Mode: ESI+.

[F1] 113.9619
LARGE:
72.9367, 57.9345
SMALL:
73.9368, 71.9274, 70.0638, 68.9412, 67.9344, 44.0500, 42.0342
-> Reads as inorganic or metal-containing ion. (p = 0.80).

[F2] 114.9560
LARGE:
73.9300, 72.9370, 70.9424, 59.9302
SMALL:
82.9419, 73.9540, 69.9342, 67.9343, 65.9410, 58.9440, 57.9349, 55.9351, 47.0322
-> Reads as inorganic or metal-containing ion. (p = 0.80).

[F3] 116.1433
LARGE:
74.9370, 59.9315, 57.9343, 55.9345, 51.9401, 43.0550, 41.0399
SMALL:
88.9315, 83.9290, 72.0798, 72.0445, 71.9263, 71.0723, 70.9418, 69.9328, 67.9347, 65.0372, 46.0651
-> Tentative composition C7H18N+. This spectrum alone may not be enough to confirm it. Some main peaks are unassigned, so the spectrum may be mixed.

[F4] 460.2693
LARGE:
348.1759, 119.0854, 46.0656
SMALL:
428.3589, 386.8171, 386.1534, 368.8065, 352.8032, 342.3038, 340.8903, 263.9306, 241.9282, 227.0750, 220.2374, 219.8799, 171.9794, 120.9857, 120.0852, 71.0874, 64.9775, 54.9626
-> Tentative composition C26H38NO6+. (p = 0.58).
Peak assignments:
- 119.0854 C9H11+
- 46.0656 C2H8N+

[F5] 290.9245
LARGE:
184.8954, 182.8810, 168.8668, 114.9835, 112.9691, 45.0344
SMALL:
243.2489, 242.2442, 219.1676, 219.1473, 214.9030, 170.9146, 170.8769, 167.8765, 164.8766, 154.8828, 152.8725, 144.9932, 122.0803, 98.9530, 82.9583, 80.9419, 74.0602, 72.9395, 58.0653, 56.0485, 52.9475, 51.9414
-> Reads as inorganic or metal-containing ion. (p = 0.65).

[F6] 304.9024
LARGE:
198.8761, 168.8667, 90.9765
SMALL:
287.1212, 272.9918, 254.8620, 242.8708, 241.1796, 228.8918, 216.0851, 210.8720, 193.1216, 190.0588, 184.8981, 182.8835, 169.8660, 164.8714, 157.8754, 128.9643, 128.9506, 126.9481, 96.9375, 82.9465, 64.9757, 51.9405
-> Reads as inorganic or metal-containing ion. (p = 0.80).

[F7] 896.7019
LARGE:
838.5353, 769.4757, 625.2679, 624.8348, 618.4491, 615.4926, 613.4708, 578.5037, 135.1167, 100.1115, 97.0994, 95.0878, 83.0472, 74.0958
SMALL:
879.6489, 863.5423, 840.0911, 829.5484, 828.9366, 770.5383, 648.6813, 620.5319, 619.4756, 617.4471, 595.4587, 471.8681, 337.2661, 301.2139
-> Fragments with one fitting formula: 135.1167 C10H15+, 100.1115 C6H14N+.

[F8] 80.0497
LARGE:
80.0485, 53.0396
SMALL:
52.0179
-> Tentative composition C5H6N+.

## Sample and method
Source: Homo sapiens
Instrument: 6545 Q-TOF LC/MS
Project: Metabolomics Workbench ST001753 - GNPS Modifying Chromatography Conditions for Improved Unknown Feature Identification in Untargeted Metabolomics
Tags: GNPS
MassIVE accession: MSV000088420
